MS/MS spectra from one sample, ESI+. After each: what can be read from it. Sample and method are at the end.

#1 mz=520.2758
125.0960 2330 C8H13O+;
127.0390 2405 C6H7O3+;
127.1116 2445 C8H15O+;
143.1067 4966 C8H15O2+;
147.1169 2432 C11H15+;
201.1637 3633 C15H21+;
219.1741 7334 C15H23O+;
237.1846 5737 C15H25O2+;
271.0601 6934 C15H11O5+;
272.0632 10000
-> Likely formula C24H38O11 ([M+NH4]+, ion C24H42NO11+). Estimated probability 0.98. Elutes at 5.5 min.

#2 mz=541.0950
293.0417 10000 C15H10NaO5+;
455.0943 2769 C21H20NaO10+ (loss of C3H2O3);
455.1873 452;
497.1057 1396 C23H22NaO11+ (loss of CO2);
497.2307 281;
523.0853 534 C24H20NaO12+ (loss of H2O);
541.0962 4194 C24H22NaO13+ precursor
-> Likely O=C(O)CC(=O)OCC1OC(Oc2cc(O)c3c(=O)cc(-c4ccc(O)cc4)oc3c2)C(O)C(O)C1O or a close isomer (C24H22O13, [M+Na]+). Estimated probability 0.83. Elutes at 5.2 min.
Ranked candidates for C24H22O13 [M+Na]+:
- 0.16 O=C(O)CC(=O)OCC1OC(Oc2cc(O)c3c(=O)cc(-c4ccc(O)cc4)oc3c2)C(O)C(O)C1O
- 0.06 Malonylgenistin, O=C(O)CC(=O)OCC1OC(Oc2cc(O)c3c(=O)c(-c4ccc(O)cc4)coc3c2)C(O)C(O)C1O
- 0.78 something else

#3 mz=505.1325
82.9036 209;
239.0669 407 C13H12NaO3+;
257.0789 876 C13H14NaO4+;
271.0408 245;
301.0703 10000 C16H13O6+;
334.6583 306;
419.1302 1135 C19H24NaO9+ (loss of C3H2O3);
443.1306 206;
461.1409 4968 C21H26NaO10+ (loss of CO2);
505.1315 5732 C22H26NaO12+ precursor
-> Likely formula C22H26O12 ([M+Na]+, ion C22H26NaO12+). This scan alone may not settle the call. Estimated probability 0.92. Elutes at 5.4 min.

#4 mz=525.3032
277.1771 794 C15H26NaO3+;
289.0526 1036 C9H14NaO9+;
339.1776 707 C16H28NaO6+ (loss of C10H18O3);
363.0966 594;
421.2166 469;
439.2289 743 C21H36NaO8+ (loss of C5H10O);
463.2292 637;
481.2404 8641 C23H38NaO9+ (loss of C3H8);
507.2198 1511;
525.3038 10000 C26H46NaO9+ precursor
-> Best ion formula, uncertain: C26H46NaO9+. Estimated probability 0.53. Elutes at 5.1 min.

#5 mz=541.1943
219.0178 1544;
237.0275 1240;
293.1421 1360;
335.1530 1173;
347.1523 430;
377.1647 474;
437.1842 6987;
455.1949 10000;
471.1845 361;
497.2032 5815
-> Best ion formula, uncertain: C25H33O13+. This scan alone may not settle the call. Elutes at 5.1 min.

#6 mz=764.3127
137.0599 1247 C8H9O2+;
151.0389 4417 C8H7O3+;
167.0703 720 C9H11O3+;
181.0494 858 C9H9O4+;
191.0701 10000 C11H11O3+;
209.0805 808 C11H13O4+;
263.0910 2405 C14H15O5+;
355.1168 1459 C20H19O6+;
369.1328 777 C21H21O6+;
387.1434 5845 C21H23O7+
-> Tentatively COc1cc(C2OC(c3cc(OC)c(OC(CO)C(O)c4ccc(OC5OC(CO)C(O)C(O)C5O)c(OC)c4)c(OC)c3)C3COCC23)ccc1O or a related isomer (C37H46O16, [M+NH4]+). Estimated probability 0.52. Elutes at 5.0 min.

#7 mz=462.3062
109.1015 461 C8H13+;
125.0961 1288 C8H13O+;
127.1118 1522 C8H15O+;
143.1066 10000 C8H15O2+;
145.1011 643 C11H13+;
201.1637 835 C15H21+;
219.1739 1454 C15H23O+;
237.1848 844 C15H25O2+;
305.1591 812 C14H25O7+ (loss of C9H19NO);
462.3046 417 C23H44NO8+ precursor
-> Likely formula C23H40O8 ([M+NH4]+, ion C23H44NO8+). This scan alone may not settle the call. Estimated probability 0.76. Elutes at 5.0 min.

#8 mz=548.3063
71.0497 815 C4H7O+;
109.1014 2683 C8H13+;
125.0961 4258 C8H13O+;
127.0388 719 C6H7O3+;
127.1118 6313 C8H15O+;
143.1066 10000 C8H15O2+;
145.1012 1622 C11H13+;
201.1636 936 C15H21+;
219.1742 2400 C15H23O+;
391.1595 2465 C17H27O10+ (loss of C9H19NO)
-> Likely formula C26H42O11 ([M+NH4]+, ion C26H46NO11+). Estimated probability 0.80. Elutes at 5.4 min.

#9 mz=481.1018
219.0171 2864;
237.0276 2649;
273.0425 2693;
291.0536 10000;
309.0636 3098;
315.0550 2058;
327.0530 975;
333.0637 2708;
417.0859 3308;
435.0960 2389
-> Precursor loses CH2O2 to 435.0960, CH2O2 + H2O to 417.0859. Elutes at 5.2 min.

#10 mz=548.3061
71.0497 1125 C4H7O+;
85.0290 834 C4H5O2+;
109.1013 2408 C8H13+;
125.0960 3728 C8H13O+;
127.0391 931 C6H7O3+;
127.1118 6543 C8H15O+;
143.1066 10000 C8H15O2+;
145.1010 1610 C11H13+;
219.1746 2332 C15H23O+;
391.1591 2325 C17H27O10+ (loss of C9H19NO)
-> Likely formula C26H42O11 ([M+NH4]+, ion C26H46NO11+). Estimated probability 0.80. Elutes at 5.4 min.

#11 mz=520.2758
125.0962 2864 C8H13O+;
127.1118 2595 C8H15O+;
133.1011 1033 C10H13+;
143.1066 7881 C8H15O2+;
145.1010 2058 C11H13+;
201.1636 3445 C15H21+;
219.1741 5142 C15H23O+;
237.1846 1713 C15H25O2+;
271.0597 6245 C15H11O5+;
272.0631 10000
-> Likely formula C24H38O11 ([M+NH4]+, ion C24H42NO11+). Estimated probability 0.99. Elutes at 5.1 min.

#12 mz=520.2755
125.0963 367;
127.1118 380;
133.1009 302;
143.1066 2625 C8H15O2+;
145.1009 381;
201.1636 1022 C15H21+;
219.1742 1242 C15H23O+;
237.1847 435 C15H25O2+;
271.0598 6416 C15H11O5+;
272.0632 10000
-> Likely formula C24H38O11 ([M+NH4]+, ion C24H42NO11+). Estimated probability 0.99. Elutes at 5.3 min.

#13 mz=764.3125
137.0597 1748 C8H9O2+;
151.0387 4846 C8H7O3+;
163.0753 1339 C10H11O2+;
167.0704 710 C9H11O3+;
181.0497 1148 C9H9O4+;
191.0700 10000 C11H11O3+;
233.0809 703 C13H13O4+;
263.0907 2212 C14H15O5+;
355.1169 1448 C20H19O6+;
387.1432 7803 C21H23O7+
-> Tentatively COc1cc(C2OC(c3cc(OC)c(OC(CO)C(O)c4ccc(OC5OC(CO)C(O)C(O)C5O)c(OC)c4)c(OC)c3)C3COCC23)ccc1O or a related isomer (C37H46O16, [M+NH4]+). Class: Lignan glycosides. Estimated probability 0.52. Elutes at 5.1 min.

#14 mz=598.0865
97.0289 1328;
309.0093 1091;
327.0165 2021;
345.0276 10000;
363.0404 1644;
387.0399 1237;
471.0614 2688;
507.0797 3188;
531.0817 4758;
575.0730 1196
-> By mass alone: 97.0289 C5H5O2+. Ranked ion formulas (unconfirmed): C18H25NNaO20+ 0.09. Elutes at 5.2 min.

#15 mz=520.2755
109.1013 1448 C8H13+;
125.0961 1364 C8H13O+;
127.1117 1576 C8H15O+;
143.1066 2781 C8H15O2+;
145.1012 958 C11H13+;
201.1638 1366 C15H21+;
219.1746 1826 C15H23O+;
237.1851 1830 C15H25O2+;
271.0598 6260 C15H11O5+;
272.0631 10000
-> Likely formula C24H38O11 ([M+NH4]+, ion C24H42NO11+). Estimated probability 0.99. Elutes at 5.5 min.

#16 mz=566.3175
133.1011 4846 C10H13+;
147.1167 2876 C11H15+;
157.1012 1801 C12H13+;
167.0338 2004 C8H7O4+;
175.1116 4478 C12H15O+;
193.1222 6812 C12H17O2+;
211.1327 10000 C12H19O3+;
265.1429 1621 C15H21O4+;
275.2000 2976 C18H27O2+;
293.2108 3171 C18H29O3+
-> Likely formula C26H44O12 ([M+NH4]+, ion C26H48NO12+). Estimated probability 0.84. Elutes at 5.1 min.

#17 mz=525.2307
245.0627 257 C8H14NaO7+;
277.1771 315 C15H26NaO3+;
289.0527 1169 C9H14NaO9+;
363.0961 286;
421.2187 111 C21H34NaO7+ (loss of C3H4O4);
439.2291 260 C21H36NaO8+ (loss of C3H2O3);
463.2297 198 C23H36NaO8+ (loss of CH2O3);
481.2406 2617 C23H38NaO9+ (loss of CO2);
507.2194 439 C24H36NaO10+ (loss of H2O);
525.2303 10000 C24H38NaO11+ precursor
-> Likely formula C24H38O11 ([M+Na]+, ion C24H38NaO11+). Estimated probability 0.90. Elutes at 5.2 min.

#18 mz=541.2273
223.1293 364;
385.1845 648;
427.1936 3857 C19H32NaO9+ (loss of C5H6O3);
437.1850 312;
455.1933 3311 C22H31O10+ (loss of C2H7NaO2);
471.1829 5688 C20H32NaO11+ (loss of C4H6O);
473.2075 3193;
497.2234 1998;
515.2206 629;
541.2252 10000 C24H38NaO12+ precursor
-> Likely formula C24H38O12 ([M+Na]+, ion C24H38NaO12+). This scan alone may not settle the call. Estimated probability 0.76. Elutes at 5.0 min.

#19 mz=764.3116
137.0598 1902 C8H9O2+;
151.0389 4607 C8H7O3+;
163.0753 1472 C10H11O2+;
179.0697 919 C10H11O3+;
181.0496 967 C9H9O4+;
191.0701 10000 C11H11O3+;
209.0809 809 C11H13O4+;
263.0917 2365 C14H15O5+;
355.1169 1387 C20H19O6+;
387.1434 5977 C21H23O7+
-> Tentatively COc1cc(C2OC(c3cc(OC)c(OC(CO)C(O)c4ccc(OC5OC(CO)C(O)C(O)C5O)c(OC)c4)c(OC)c3)C3COCC23)ccc1O or a related isomer (C37H46O16, [M+NH4]+). Class: Lignan glycosides. Estimated probability 0.52. Elutes at 5.1 min.

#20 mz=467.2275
71.0497 3755 C4H7O+;
85.0289 3469 C4H5O2+;
119.0856 3030 C9H11+;
127.0390 3916 C6H7O3+;
127.1119 10000 C8H15O+;
145.1010 6040 C11H13+;
157.1007 2502 C12H13+;
201.1638 4429 C15H21+;
327.1947 3162 C21H27O3+ (loss of C3H8O6);
385.1892 7256
-> Best ion formula, uncertain: C24H35O9+. Estimated probability 0.82. Elutes at 5.4 min.

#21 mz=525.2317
277.1777 172 C15H26NaO3+;
287.0384 87 C9H12NaO9+;
289.0532 308 C9H14NaO9+;
334.6628 84;
345.2387 94 C20H34NaO3+ (loss of C4H4O8);
439.2298 155 C21H36NaO8+ (loss of C3H2O3);
463.2296 215 C23H36NaO8+ (loss of CH2O3);
481.2405 1951 C23H38NaO9+ (loss of CO2);
507.2199 540 C24H36NaO10+ (loss of H2O);
525.2296 10000 C24H38NaO11+ precursor
-> Likely formula C24H38O11 ([M+Na]+, ion C24H38NaO11+). Estimated probability 0.89. Elutes at 5.3 min.

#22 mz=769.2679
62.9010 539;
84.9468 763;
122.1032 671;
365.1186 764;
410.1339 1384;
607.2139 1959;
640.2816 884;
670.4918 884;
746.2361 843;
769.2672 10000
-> Composition C37H46NaO16+; not identified further. This scan alone may not settle the call. Elutes at 5.0 min.

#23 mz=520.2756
109.1014 398;
127.0388 418 C6H7O3+;
127.1119 556 C8H15O+;
143.1066 1951 C8H15O2+;
145.1009 440 C11H13+;
201.1634 1451 C15H21+;
219.1740 3186 C15H23O+;
237.1844 4614 C15H25O2+;
271.0597 6021 C15H11O5+;
272.0631 10000
-> Likely formula C24H38O11 ([M+NH4]+, ion C24H42NO11+). Estimated probability 0.99. Elutes at 5.3 min.

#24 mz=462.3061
125.0964 402 C8H13O+;
127.1115 355;
143.1065 2466 C8H15O2+;
145.1017 565 C11H13+;
151.1119 961 C10H15O+;
181.0238 359;
219.1737 1727 C15H23O+;
237.1846 10000 C15H25O2+;
291.0186 352;
462.3068 660 C23H44NO8+ precursor
-> Likely formula C23H40O8 ([M+NH4]+, ion C23H44NO8+). This scan alone may not settle the call. Estimated probability 0.76. Elutes at 5.2 min.

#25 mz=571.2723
369.2247 534 C18H34NaO6+;
383.1729 1129;
411.2340 1161 C20H36NaO7+ (loss of C6H8O5);
465.2438 460;
467.2612 479 C23H40NaO8+ (loss of C3H4O4);
483.2553 624 C23H40NaO9+ (loss of C3H4O3);
485.2726 5352 C23H42NaO9+ (loss of C3H2O3);
509.2708 631 C25H42NaO9+ (loss of CH2O3);
527.2829 3879 C25H44NaO10+ (loss of CO2);
571.2720 10000 C26H44NaO12+ precursor
-> Likely formula C26H44O12 ([M+Na]+, ion C26H44NaO12+). Estimated probability 0.79. Elutes at 5.2 min.

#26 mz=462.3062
71.0498 427 C4H7O+;
109.1015 489 C8H13+;
125.0962 1677 C8H13O+;
127.1119 1807 C8H15O+;
143.1066 10000 C8H15O2+;
145.1009 708 C11H13+;
201.1636 786 C15H21+;
219.1744 1268 C15H23O+;
237.1857 856 C15H25O2+;
305.1596 1246 C14H25O7+ (loss of C9H19NO)
-> Likely formula C23H40O8 ([M+NH4]+, ion C23H44NO8+). This scan alone may not settle the call. Estimated probability 0.76. Elutes at 5.1 min.

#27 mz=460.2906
71.0501 218;
125.0962 712 C8H13O+;
127.1119 944 C8H15O+;
143.1066 2184 C8H15O2+;
145.1013 401 C11H13+;
147.1167 1095 C11H15+;
161.0960 352;
217.1586 3621 C15H21O+;
235.1691 10000 C15H23O2+;
253.1796 5093 C15H25O3+
-> Likely formula C23H38O8 ([M+NH4]+, ion C23H42NO8+). Estimated probability 0.80. Elutes at 5.1 min.

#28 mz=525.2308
245.0630 254 C8H14NaO7+;
277.1777 401 C15H26NaO3+;
289.0540 469 C9H14NaO9+;
339.1778 892 C16H28NaO6+ (loss of C8H10O5);
421.2185 162 C21H34NaO7+ (loss of C3H4O4);
439.2300 252 C21H36NaO8+ (loss of C3H2O3);
463.2289 185 C23H36NaO8+ (loss of CH2O3);
481.2407 2500 C23H38NaO9+ (loss of CO2);
507.2202 461 C24H36NaO10+ (loss of H2O);
525.2296 10000 C24H38NaO11+ precursor
-> Likely formula C24H38O11 ([M+Na]+, ion C24H38NaO11+). Estimated probability 0.86. Elutes at 5.1 min.

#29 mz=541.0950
260.1266 241;
270.2370 231;
293.0417 10000 C15H10NaO5+;
425.3283 256;
455.0954 3069 C21H20NaO10+ (loss of C3H2O3);
455.1901 466;
497.1087 1477;
497.2310 913;
523.0849 649 C24H20NaO12+ (loss of H2O);
541.0912 4111 C24H22NaO13+ precursor
-> Likely O=C(O)CC(=O)OCC1OC(Oc2cc(O)c3c(=O)cc(-c4ccc(O)cc4)oc3c2)C(O)C(O)C1O or a close isomer (C24H22O13, [M+Na]+). Estimated probability 0.83. Elutes at 5.2 min.
Ranked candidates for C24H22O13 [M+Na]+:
- 0.16 O=C(O)CC(=O)OCC1OC(Oc2cc(O)c3c(=O)cc(-c4ccc(O)cc4)oc3c2)C(O)C(O)C1O
- 0.06 Malonylgenistin, O=C(O)CC(=O)OCC1OC(Oc2cc(O)c3c(=O)c(-c4ccc(O)cc4)coc3c2)C(O)C(O)C1O
- 0.78 something else

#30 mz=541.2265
223.1303 356 C11H20NaO3+;
289.0518 204;
347.0734 215;
385.1831 875 C17H30NaO8+ (loss of C7H8O4);
427.1936 6323 C19H32NaO9+ (loss of C5H6O3);
437.1832 462 C22H29O9+ (loss of C2H9NaO3);
455.1922 923 C22H31O10+ (loss of C2H7NaO2);
471.1833 8164 C20H32NaO11+ (loss of C4H6O);
497.2388 1472 C23H38NaO10+ (loss of CO2);
541.2245 10000 C24H38NaO12+ precursor
-> Likely formula C24H38O12 ([M+Na]+, ion C24H38NaO12+). Estimated probability 0.88. Elutes at 5.1 min.

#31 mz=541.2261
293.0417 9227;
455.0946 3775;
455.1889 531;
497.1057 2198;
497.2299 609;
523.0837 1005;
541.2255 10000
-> Best ion formula, uncertain: C26H37O12+. This scan alone may not settle the call. Elutes at 5.2 min.

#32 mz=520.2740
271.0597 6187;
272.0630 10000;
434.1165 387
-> Composition C24H42NO11+; not identified further. This scan alone may not settle the call. Elutes at 5.2 min.

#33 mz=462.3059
109.1013 690 C8H13+;
125.0963 1549 C8H13O+;
127.1119 1653 C8H15O+;
143.1066 10000 C8H15O2+;
145.1012 627 C11H13+;
201.1637 567 C15H21+;
219.1741 1230 C15H23O+;
237.1843 1086 C15H25O2+;
305.1586 1309 C14H25O7+ (loss of C9H19NO);
462.3054 548 C23H44NO8+ precursor
-> Likely formula C23H40O8 ([M+NH4]+, ion C23H44NO8+). This scan alone may not settle the call. Estimated probability 0.85. Elutes at 5.1 min.

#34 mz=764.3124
137.0597 1870 C8H9O2+;
151.0389 5293 C8H7O3+;
167.0704 746 C9H11O3+;
179.0699 732 C10H11O3+;
181.0495 1104 C9H9O4+;
191.0701 10000 C11H11O3+;
235.0965 678 C13H15O4+;
263.0910 2484 C14H15O5+;
355.1183 1503 C20H19O6+;
387.1434 5767 C21H23O7+
-> Tentatively COc1cc(C2OC(c3cc(OC)c(OC(CO)C(O)c4ccc(OC5OC(CO)C(O)C(O)C5O)c(OC)c4)c(OC)c3)C3COCC23)ccc1O or a related isomer (C37H46O16, [M+NH4]+). Class: Lignan glycosides. Estimated probability 0.52. Elutes at 5.0 min.

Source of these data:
Source: Matricaria chamomilla var. recutita
Instrument: Orbitrap Fusion
Sample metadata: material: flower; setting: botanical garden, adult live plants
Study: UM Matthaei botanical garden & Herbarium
